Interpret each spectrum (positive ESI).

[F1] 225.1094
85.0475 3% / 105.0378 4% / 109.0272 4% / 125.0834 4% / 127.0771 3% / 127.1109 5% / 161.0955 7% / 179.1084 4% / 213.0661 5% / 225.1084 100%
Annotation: Losses from the precursor: CH2O2 + H2O to 161.0955. By mass alone: 127.0771 C7H11O2+. Elutes at 210 s.

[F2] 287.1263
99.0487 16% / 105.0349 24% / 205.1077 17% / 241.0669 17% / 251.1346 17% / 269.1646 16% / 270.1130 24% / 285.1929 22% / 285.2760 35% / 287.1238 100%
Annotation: Best ion formula, uncertain: C15H20NaO4+. This ion alone may not settle the call. Elutes at 210 s.

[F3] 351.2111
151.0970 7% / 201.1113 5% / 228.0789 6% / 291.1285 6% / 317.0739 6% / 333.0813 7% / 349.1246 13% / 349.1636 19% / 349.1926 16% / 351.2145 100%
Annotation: Best ion formula, uncertain: C18H32NaO5+. This ion alone may not settle the call. Elutes at 210 s.

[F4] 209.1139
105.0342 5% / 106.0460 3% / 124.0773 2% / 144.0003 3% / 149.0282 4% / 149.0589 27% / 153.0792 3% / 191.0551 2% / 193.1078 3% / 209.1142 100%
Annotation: Not annotated. Elutes at 213 s.

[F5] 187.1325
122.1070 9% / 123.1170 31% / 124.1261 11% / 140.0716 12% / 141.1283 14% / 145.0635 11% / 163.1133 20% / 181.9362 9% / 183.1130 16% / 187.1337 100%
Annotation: Ion C10H19O3+, likely [M+H]+ of C10H18O3; structure open. Elutes at 213 s.

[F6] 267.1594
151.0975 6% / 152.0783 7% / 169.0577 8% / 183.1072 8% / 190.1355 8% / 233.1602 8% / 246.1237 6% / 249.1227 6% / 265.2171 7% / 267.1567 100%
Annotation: Ion formula C15H23O4+; adduct and structure open. A better scan would help confirm this. Elutes at 213 s.

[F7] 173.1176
93.0706 40% C7H9+ (loss of C2H8O3) / 94.9528 22% / 95.0850 93% C7H11+ (loss of C2H6O3) / 99.0457 24% C5H7O2+ (loss of C4H10O) / 110.1054 27% / 113.0971 100% C7H13O+ (loss of C2H4O2) / 119.0757 29% / 137.0989 85% / 155.1049 32% C9H15O2+ (loss of H2O) / 173.1192 94% precursor
Annotation: Ion C9H17O3+, likely [M+H]+ of C9H16O3; structure open. Elutes at 214 s.

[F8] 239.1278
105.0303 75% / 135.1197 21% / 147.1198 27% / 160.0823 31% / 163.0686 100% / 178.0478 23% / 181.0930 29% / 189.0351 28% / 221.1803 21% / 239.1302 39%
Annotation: Best ion formula, uncertain: C13H19O4+. A better scan would help confirm this. Some main peaks are unassigned, so the spectrum may be mixed. Elutes at 216 s.

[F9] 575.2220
233.0795 10% / 261.1070 28% C13H18NaO4+ / 331.1566 6% C19H23O5+ / 337.1065 75% / 338.0815 6% / 338.1063 14% / 365.1375 100% / 366.0856 6% / 366.1390 28% / 367.1371 7%
Annotation: Ion C31H36NaO9+, likely [M+Na]+ of C31H36O9; structure open. Elutes at 218 s.

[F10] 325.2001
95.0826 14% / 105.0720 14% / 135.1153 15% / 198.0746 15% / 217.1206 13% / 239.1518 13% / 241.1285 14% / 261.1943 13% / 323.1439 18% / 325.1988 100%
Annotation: Best ion formula, uncertain: C18H29O5+. A better scan would help confirm this. Some main peaks are unassigned, so the spectrum may be mixed. Elutes at 219 s.

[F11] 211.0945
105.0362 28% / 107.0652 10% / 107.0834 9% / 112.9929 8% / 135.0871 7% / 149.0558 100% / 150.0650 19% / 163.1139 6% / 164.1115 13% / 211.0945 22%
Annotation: Ion formula C11H15O4+; adduct and structure open. A better scan would help confirm this. Some main peaks are unassigned, so the spectrum may be mixed. Elutes at 220 s.

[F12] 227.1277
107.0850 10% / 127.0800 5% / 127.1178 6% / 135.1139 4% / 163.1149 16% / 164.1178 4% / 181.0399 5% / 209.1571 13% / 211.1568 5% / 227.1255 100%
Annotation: Ion formula C12H19O4+; adduct and structure open. A better scan would help confirm this. Elutes at 220 s.

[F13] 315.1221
105.0313 9% / 107.0514 4% / 149.0135 4% / 149.0598 100% C9H9O2+ / 150.0612 11% / 297.1505 3%
Annotation: Likely Diethylene glycol dibenzoate, O=C(OCCOCCOC(=O)c1ccccc1)c1ccccc1 (C18H18O5, [M+H]+). A better scan would help confirm this. Elutes at 223 s.
Candidates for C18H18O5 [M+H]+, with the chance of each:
83% Diethylene glycol dibenzoate, O=C(OCCOCCOC(=O)c1ccccc1)c1ccccc1
17% not listed

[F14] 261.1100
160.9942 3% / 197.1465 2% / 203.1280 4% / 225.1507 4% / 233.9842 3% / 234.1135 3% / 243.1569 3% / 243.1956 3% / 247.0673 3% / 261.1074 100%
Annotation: Best ion formula, uncertain: C13H18NaO4+. This ion alone may not settle the call. Elutes at 225 s.

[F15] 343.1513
105.0345 12% C7H5O+ / 163.0761 100% C10H11O2+ / 164.0784 16%
Annotation: Tentatively Di(propylene glycol) dibenzoate, CC(COCC(C)OC(=O)c1ccccc1)OC(=O)c1ccccc1 (C20H22O5, [M+H]+). A better scan would help confirm this. Elutes at 226 s.
Candidates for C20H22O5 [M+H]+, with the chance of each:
56% Di(propylene glycol) dibenzoate, CC(COCC(C)OC(=O)c1ccccc1)OC(=O)c1ccccc1
7% 2-(2-benzoyloxypropoxy)propyl benzoate, CC(COC(=O)c1ccccc1)OCC(C)OC(=O)c1ccccc1
6% 3-(3-benzoyloxypropoxy)propyl benzoate, O=C(OCCCOCCCOC(=O)c1ccccc1)c1ccccc1
31% not listed

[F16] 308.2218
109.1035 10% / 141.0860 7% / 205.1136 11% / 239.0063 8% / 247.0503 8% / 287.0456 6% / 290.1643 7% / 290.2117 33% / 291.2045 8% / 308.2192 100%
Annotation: Best ion formula, uncertain: C18H30NO3+. A better scan would help confirm this. Elutes at 226 s.

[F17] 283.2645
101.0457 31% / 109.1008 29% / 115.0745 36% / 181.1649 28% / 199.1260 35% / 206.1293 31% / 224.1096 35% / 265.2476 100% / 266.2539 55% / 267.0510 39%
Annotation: Ion formula C18H35O2+; adduct and structure open. A better scan would help confirm this. Some main peaks are unassigned, so the spectrum may be mixed. Elutes at 226 s.

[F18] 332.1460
149.0610 100% C9H9O2+ / 150.0669 9% / 165.0697 9% C13H9+ / 171.0941 10% / 277.2196 13% / 295.2024 10% / 295.2254 11% / 312.1987 9% / 315.0782 9% / 330.2619 20%
Annotation: Ion C18H22NO5+, likely [M+NH4]+ of C18H18O5; structure open. A better scan would help confirm this. Elutes at 233 s.
Candidates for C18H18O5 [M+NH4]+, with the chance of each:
43% Diethylene glycol dibenzoate, O=C(OCCOCCOC(=O)c1ccccc1)c1ccccc1
57% not listed

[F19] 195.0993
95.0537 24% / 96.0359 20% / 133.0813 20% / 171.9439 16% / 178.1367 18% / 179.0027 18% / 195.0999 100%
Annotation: Best ion formula, uncertain: C11H15O3+. A better scan would help confirm this. Elutes at 233 s.

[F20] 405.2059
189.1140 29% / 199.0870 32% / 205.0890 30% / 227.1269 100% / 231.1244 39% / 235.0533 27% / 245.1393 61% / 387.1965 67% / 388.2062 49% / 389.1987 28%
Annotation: Losses from the precursor: H2O to 387.1965. Elutes at 233 s.

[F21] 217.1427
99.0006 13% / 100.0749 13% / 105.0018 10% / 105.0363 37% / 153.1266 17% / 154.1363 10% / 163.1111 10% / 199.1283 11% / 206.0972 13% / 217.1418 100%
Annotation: Best ion formula, uncertain: C11H21O4+. A better scan would help confirm this. Elutes at 234 s.

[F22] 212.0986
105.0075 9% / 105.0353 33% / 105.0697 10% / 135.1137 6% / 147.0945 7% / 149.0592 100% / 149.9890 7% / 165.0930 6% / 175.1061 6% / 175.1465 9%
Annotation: Likely 2-(2-Hydroxyethoxy)ethyl benzoate, O=C(OCCOCCO)c1ccccc1 (C11H14O4, [M+H]+). Class: Benzene and substituted derivatives. The selected precursor is its M+1 isotope peak. Elutes at 235 s.

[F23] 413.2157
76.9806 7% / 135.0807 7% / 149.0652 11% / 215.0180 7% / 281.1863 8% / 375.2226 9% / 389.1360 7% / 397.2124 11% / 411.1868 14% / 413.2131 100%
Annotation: Ion formula C19H34NaO8+; adduct and structure open. This ion alone may not settle the call. Elutes at 236 s.

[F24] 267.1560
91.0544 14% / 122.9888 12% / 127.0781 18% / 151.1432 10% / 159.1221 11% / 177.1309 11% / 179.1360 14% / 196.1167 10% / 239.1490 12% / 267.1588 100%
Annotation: Best ion formula, uncertain: C15H23O4+. A better scan would help confirm this. Elutes at 237 s.

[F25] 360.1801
105.0289 15% / 163.0767 100% C10H11O2+ / 164.0771 34% / 185.1054 9% / 229.1083 10% C11H17O5+ / 247.1406 11% / 315.1554 9% / 341.1890 9% / 343.1710 11% / 358.2401 11%
Annotation: Best ion formula, uncertain: C20H26NO5+. Elutes at 239 s.
Candidates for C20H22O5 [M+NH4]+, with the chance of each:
20% Di(propylene glycol) dibenzoate, CC(COCC(C)OC(=O)c1ccccc1)OC(=O)c1ccccc1
3% 2-(2-benzoyloxypropoxy)propyl benzoate, CC(COC(=O)c1ccccc1)OCC(C)OC(=O)c1ccccc1
77% not listed

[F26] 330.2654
133.1044 10% / 149.0607 100% C9H9O2+ / 169.1242 9% C10H17O2+ / 170.1200 26% / 188.0974 11% / 188.1313 58% / 247.2324 12% / 277.2110 10% / 295.2300 14% C18H31O3+ (loss of H2O + NH3) / 312.2557 20% C18H34NO3+ (loss of H2O)
Annotation: Best ion formula, uncertain: C18H36NO4+. A better scan would help confirm this. Elutes at 241 s.

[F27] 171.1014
93.0734 7% / 99.0428 14% C5H7O2+ (loss of C4H8O) / 101.0230 7% C4H5O3+ (loss of C5H10) / 107.0856 14% C8H11+ (loss of CH2O2 + H2O) / 111.0474 15% / 125.0949 10% C8H13O+ (loss of CH2O2) / 135.0749 6% / 142.0542 3% / 153.0899 7% C9H13O2+ (loss of H2O) / 171.1014 100% precursor
Annotation: Ion C9H15O3+, likely [M+H]+ of C9H14O3; structure open. Elutes at 242 s.

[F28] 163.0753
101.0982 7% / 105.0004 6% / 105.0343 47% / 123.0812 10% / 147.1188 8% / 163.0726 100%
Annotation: Tentative formulas, best first: C10H11O2+ (56% of fragment height). Elutes at 244 s.

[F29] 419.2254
175.0926 9% / 189.1114 20% C9H17O4+ / 213.1109 56% C11H17O4+ / 227.1281 76% C12H19O4+ / 231.1202 30% / 245.1391 30% C12H21O5+ / 261.1028 12% / 383.1874 17% / 401.2200 100% C20H33O8+ (loss of H2O) / 402.2214 15%
Annotation: Best ion formula, uncertain: C20H35O9+. Elutes at 247 s.

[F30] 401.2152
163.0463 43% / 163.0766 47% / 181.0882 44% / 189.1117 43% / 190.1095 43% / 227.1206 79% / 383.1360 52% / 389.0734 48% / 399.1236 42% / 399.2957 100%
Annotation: Best ion formula, uncertain: C20H33O8+. This ion alone may not settle the call. Elutes at 247 s.

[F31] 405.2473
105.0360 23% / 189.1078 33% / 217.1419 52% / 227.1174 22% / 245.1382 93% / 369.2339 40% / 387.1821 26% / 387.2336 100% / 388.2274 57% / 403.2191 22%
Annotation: Ion formula C20H37O8+; adduct and structure open. A better scan would help confirm this. Some main peaks are unassigned, so the spectrum may be mixed. Elutes at 248 s.

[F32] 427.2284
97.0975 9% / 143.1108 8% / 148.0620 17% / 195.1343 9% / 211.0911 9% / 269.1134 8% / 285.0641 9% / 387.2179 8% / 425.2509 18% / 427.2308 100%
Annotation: Ion formula C20H36NaO8+; adduct and structure open. This ion alone may not settle the call. Elutes at 248 s.

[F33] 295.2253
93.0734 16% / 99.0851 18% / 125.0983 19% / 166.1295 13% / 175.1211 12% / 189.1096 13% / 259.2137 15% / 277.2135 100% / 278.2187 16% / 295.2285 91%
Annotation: Ion formula C18H31O3+; adduct and structure open. Elutes at 248 s.

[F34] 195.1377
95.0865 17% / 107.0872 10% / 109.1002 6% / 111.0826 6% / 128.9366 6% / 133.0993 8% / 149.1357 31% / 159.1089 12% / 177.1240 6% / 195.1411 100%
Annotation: By mass alone: 107.0872 C8H11+, 95.0865 C7H11+. Elutes at 249 s.

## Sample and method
Source: Homo sapiens
Acquired on: maXis
Preparation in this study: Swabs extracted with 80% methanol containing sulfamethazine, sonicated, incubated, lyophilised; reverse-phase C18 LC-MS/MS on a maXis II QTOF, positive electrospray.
This injection: material: skin swab; extract: 80% methanol; method: reverse phase C18, positive ESI, maXis II; clinical group: deceased; treatment: decomposition of donor body outdoors
Title: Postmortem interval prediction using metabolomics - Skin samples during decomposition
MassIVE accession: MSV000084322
